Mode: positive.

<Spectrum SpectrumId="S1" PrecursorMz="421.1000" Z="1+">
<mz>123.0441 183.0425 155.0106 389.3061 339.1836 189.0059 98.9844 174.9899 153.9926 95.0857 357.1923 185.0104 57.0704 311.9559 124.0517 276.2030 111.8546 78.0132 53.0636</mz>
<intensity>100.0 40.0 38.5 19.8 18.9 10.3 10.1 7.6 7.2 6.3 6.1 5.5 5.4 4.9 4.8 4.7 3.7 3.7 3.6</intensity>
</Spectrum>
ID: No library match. No confident formula. Fragments with one fitting formula: 123.0441 C7H7O2+, 95.0857 C7H11+, 57.0704 C4H9+. It comes off at 503 s.

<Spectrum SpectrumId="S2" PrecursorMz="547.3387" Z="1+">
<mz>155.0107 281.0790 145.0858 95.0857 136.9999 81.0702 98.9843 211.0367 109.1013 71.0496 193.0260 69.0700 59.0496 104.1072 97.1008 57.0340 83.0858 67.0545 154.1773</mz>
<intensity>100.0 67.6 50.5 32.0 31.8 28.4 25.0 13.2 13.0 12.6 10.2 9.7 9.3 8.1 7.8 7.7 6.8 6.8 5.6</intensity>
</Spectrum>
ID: Ion formula probably C28H52O8P+. Class: Glycerophospholipids. Confidence 0.87. It comes off at 504 s.
Assigned peaks: 57.0340: C3H5O+ | 59.0496: C3H7O+ | 67.0545: C5H7+ | 69.0700: C5H9+ | 71.0496: C4H7O+ | 81.0702: C6H9+ | 83.0858: C6H11+ | 95.0857: C7H11+ | 97.1008: C7H13+ | 98.9843: H4O4P+ | 109.1013: C8H13+ | 136.9999: C3H6O4P+ | 145.0858: C7H13O3+ | 155.0107: C3H8O5P+ | 193.0260: C6H10O5P+ | 211.0367: C6H12O6P+ | 281.0790: C10H18O7P+

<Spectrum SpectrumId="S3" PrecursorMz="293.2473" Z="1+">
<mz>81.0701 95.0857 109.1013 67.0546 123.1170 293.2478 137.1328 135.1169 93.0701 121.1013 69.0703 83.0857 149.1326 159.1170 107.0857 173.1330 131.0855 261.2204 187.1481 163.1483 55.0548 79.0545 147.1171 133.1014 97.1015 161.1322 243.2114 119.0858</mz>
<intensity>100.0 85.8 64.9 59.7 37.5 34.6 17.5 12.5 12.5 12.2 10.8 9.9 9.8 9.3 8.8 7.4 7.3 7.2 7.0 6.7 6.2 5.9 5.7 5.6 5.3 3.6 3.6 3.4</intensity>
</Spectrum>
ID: Tentatively the lipid FA 18:3 methyl ester (C19H32O2, [M+H]+). Confidence 0.59. It comes off at 507 s.
Assigned peaks: 55.0548: C4H7+ | 67.0546: C5H7+ | 69.0703: C5H9+ | 79.0545: C6H7+ | 81.0701: C6H9+ | 83.0857: C6H11+ | 93.0701: C7H9+ | 95.0857: C7H11+ | 97.1015: C7H13+ | 107.0857: C8H11+ | 109.1013: C8H13+ | 121.1013: C9H13+ | 123.1170: C9H15+ | 131.0855: C10H11+ | 133.1014: C10H13+ | 135.1169: C10H15+ | 137.1328: C10H17+ | 147.1171: C11H15+ | 149.1326: C11H17+ | 159.1170: C12H15+ | 163.1483: C12H19+ | 261.2204: C18H29O+ (loss of CH4O) | 293.2478: precursor

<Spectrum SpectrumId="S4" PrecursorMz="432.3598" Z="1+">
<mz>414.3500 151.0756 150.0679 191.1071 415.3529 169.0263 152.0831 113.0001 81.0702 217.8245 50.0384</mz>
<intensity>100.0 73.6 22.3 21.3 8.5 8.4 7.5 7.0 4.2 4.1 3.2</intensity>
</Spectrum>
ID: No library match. Candidate ion formulas, none certain: C26H46N3O2+ (73% of fragment height). If right, neutral C26H45N3O2, [M+H]+. Under C26H46N3O2+: fragment formulas: 414.3500 C26H44N3O+, 191.1071 C12H15O2+, 151.0756 C9H11O2+, 81.0702 C6H9+. Precursor loses H2O to 414.3500. It comes off at 508 s.

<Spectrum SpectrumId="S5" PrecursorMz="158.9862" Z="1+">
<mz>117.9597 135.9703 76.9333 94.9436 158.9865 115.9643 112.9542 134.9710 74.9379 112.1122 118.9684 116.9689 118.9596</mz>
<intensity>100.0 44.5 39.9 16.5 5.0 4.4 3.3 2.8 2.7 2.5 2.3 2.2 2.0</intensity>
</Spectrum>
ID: Likely inorganic or metal-containing ion. Confidence 0.80. It comes off at 509 s.

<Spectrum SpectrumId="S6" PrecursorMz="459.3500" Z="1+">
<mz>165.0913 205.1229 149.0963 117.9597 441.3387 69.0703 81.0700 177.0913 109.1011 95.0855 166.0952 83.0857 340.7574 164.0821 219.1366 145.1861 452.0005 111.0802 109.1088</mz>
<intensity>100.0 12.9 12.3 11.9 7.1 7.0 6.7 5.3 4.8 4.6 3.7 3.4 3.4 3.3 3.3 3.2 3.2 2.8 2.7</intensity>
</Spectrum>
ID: C29H47O4+; most likely C29H46O4 as [M+H]+. No structure assigned. Class: Prenol lipids. Confidence 0.83. It comes off at 509 s.
Chance of each structure for C29H46O4 [M+H]+: CC(=CCCC(C)CCCC(C)CCCC1(C)CCc2c(C)c(O)c(C)c(C)c2O1)C(=O)O (in silico): 0.09 | Cc1c(C)c2c(c(C=O)c1O)CCC(C)(C(=O)CCC(C)CCCC(C)CCCC(C)C)O2: 0.07 | Cc1c(C)c2c(c(C)c1OCCCCC(=O)O)CCC(C)(C=CCC(C)CCCC(C)C)O2: 0.04 | other: 0.80
Assigned peaks: 69.0703: C5H9+ | 81.0700: C6H9+ | 95.0855: C7H11+ | 109.1011: C8H13+ | 149.0963: C10H13O+ | 165.0913: C10H13O2+ | 177.0913: C11H13O2+ | 205.1229: C13H17O2+ | 441.3387: C29H45O3+ (loss of H2O)

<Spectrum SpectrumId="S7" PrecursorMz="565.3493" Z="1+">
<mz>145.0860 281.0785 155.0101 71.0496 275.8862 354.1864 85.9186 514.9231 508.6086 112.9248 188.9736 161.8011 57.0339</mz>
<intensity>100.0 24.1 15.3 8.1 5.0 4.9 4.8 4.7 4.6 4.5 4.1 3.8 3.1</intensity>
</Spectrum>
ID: Ion formula probably C28H54O9P+. It comes off at 510 s.
Assigned peaks: 71.0496: C4H7O+ | 145.0860: C7H13O3+ | 155.0101: C3H8O5P+ | 281.0785: C10H18O7P+

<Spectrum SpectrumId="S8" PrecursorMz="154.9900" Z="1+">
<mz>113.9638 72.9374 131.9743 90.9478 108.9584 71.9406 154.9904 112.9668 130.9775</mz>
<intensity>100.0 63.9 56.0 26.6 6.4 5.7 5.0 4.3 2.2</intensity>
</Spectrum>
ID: Likely inorganic or metal-containing ion. Confidence 0.80. It comes off at 513 s.

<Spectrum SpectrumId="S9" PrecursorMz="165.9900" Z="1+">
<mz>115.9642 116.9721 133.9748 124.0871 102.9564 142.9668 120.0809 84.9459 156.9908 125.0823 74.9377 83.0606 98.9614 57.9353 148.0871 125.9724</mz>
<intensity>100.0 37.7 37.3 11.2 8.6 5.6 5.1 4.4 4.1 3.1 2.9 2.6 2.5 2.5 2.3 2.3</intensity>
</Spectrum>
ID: Likely inorganic or metal-containing ion. Confidence 0.80. It comes off at 513 s.

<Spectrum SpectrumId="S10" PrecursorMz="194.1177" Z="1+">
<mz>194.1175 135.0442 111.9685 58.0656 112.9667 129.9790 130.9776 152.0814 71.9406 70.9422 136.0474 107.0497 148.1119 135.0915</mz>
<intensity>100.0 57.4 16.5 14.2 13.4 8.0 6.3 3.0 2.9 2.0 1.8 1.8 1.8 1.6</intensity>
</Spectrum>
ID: C11H16NO2+; most likely C11H16NO2 as [M]+. No structure assigned. Confidence 0.72. It comes off at 515 s.
Chance of each structure for C11H16NO2 [M]+: (4-carboxyphenyl)methyl-trimethylazanium, C[N+](C)(C)Cc1ccc(C(=O)O)cc1: 0.50 | other: 0.50
Assigned peaks: 58.0656: C3H8N+ | 135.0442: C8H7O2+ (loss of C3H9N) | 194.1175: precursor

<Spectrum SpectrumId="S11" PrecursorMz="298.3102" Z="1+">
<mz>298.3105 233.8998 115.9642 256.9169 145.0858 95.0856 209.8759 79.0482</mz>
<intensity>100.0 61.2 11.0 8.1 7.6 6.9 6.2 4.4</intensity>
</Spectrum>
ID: Ion formula probably C19H40NO+. It comes off at 515 s.

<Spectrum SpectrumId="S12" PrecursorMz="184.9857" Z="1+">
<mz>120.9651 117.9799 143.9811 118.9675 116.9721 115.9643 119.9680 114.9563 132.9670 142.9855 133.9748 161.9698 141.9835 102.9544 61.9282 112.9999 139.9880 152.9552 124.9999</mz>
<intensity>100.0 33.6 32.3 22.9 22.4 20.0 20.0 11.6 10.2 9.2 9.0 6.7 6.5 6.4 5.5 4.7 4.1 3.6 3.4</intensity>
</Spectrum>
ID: Likely inorganic or metal-containing ion. Confidence 0.80. It comes off at 516 s.

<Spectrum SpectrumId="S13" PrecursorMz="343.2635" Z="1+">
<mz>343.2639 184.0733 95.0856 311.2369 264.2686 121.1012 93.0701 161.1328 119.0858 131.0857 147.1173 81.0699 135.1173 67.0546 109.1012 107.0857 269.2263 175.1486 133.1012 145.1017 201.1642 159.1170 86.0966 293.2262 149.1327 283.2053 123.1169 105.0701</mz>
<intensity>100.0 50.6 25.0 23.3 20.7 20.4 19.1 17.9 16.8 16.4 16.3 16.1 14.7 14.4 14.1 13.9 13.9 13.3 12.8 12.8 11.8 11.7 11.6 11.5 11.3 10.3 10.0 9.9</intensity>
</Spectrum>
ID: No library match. No confident formula. Precursor loses CH4O to 311.2369. Fragments with one fitting formula: 161.1328 C12H17+, 159.1170 C12H15+, 149.1327 C11H17+, 147.1173 C11H15+, 145.1017 C11H13+, 135.1173 C10H15+, 133.1012 C10H13+, 131.0857 C10H11+, 123.1169 C9H15+, 121.1012 C9H13+, 119.0858 C9H11+, 109.1012 C8H13+, 107.0857 C8H11+, 105.0701 C8H9+, 95.0856 C7H11+, 93.0701 C7H9+, 86.0966 C5H12N+, 81.0699 C6H9+, 67.0546 C5H7+. It comes off at 517 s.

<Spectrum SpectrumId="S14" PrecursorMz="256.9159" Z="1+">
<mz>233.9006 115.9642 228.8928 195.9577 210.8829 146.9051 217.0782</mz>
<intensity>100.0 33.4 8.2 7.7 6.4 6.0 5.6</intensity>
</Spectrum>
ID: Likely inorganic or metal-containing ion. Confidence 0.80. It comes off at 517 s.

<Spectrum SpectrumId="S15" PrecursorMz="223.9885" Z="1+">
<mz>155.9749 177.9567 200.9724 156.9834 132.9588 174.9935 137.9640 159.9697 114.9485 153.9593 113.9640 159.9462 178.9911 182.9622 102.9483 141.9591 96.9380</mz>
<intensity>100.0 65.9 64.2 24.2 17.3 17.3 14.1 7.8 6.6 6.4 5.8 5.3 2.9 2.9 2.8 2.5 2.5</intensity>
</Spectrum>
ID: Likely inorganic or metal-containing ion. Confidence 0.80. It comes off at 518 s.

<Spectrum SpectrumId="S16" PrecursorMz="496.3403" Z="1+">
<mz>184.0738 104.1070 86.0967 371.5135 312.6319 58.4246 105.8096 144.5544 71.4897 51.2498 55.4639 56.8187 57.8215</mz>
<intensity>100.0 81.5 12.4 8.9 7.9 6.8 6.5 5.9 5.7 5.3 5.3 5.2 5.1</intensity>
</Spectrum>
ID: Ion formula C24H51NO7P+; adduct and structure open. Class: Glycerophospholipids. Confidence 1.00. It comes off at 519 s.
Assigned peaks: 86.0967: C5H12N+ | 104.1070: C5H14NO+ | 184.0738: C5H15NO4P+

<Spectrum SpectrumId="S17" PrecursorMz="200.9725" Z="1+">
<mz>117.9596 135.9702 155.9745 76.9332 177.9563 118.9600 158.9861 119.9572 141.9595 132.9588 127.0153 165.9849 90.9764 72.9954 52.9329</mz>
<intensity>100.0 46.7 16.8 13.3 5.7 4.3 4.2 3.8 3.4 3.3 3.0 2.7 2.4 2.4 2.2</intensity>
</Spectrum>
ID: Likely inorganic or metal-containing ion. Confidence 0.80. It comes off at 519 s.

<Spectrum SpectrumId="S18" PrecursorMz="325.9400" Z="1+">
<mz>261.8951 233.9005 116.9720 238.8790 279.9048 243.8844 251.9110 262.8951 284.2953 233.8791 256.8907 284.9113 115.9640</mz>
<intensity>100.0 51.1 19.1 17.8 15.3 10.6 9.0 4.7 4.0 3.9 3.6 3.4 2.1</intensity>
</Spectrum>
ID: Likely inorganic or metal-containing ion. Confidence 0.80. It comes off at 520 s.

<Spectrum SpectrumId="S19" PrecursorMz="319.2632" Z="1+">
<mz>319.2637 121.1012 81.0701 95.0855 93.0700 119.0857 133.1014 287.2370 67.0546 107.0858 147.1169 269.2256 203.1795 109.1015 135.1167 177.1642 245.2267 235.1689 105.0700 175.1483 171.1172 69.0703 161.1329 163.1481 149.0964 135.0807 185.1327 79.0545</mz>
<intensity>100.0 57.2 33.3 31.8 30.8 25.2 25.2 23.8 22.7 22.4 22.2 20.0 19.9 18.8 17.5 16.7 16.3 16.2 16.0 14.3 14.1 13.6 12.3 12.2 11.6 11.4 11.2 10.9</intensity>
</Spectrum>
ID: Tentatively the lipid FA 20:3;O methyl ester (C21H36O3, [M+H-H2O]+). Confidence 0.74. It comes off at 523 s.
Assigned peaks: 67.0546: C5H7+ | 69.0703: C5H9+ | 79.0545: C6H7+ | 81.0701: C6H9+ | 93.0700: C7H9+ | 95.0855: C7H11+ | 105.0700: C8H9+ | 107.0858: C8H11+ | 109.1015: C8H13+ | 119.0857: C9H11+ | 121.1012: C9H13+ | 133.1014: C10H13+ | 135.0807: C9H11O+ | 135.1167: C10H15+ | 147.1169: C11H15+ | 149.0964: C10H13O+ | 161.1329: C12H17+ | 163.1481: C12H19+ | 171.1172: C13H15+ | 175.1483: C13H19+ | 177.1642: C13H21+ | 203.1795: C15H23+ | 235.1689: C15H23O2+ (loss of C6H12) | 245.2267: C18H29+ (loss of C3H6O2) | 269.2256: C20H29+ (loss of CH6O2) | 287.2370: C20H31O+ (loss of CH4O) | 319.2637: precursor

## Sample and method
Sample origin: Mus musculus
Mass spectrometer: Q Exactive
Preparation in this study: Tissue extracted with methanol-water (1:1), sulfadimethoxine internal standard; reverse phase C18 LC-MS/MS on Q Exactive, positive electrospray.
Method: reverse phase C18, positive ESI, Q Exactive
Extract: methanol-water (1:1)
Title: ABX 3D Mouse Plates 1-16
Tags: 3DMouse
Accession: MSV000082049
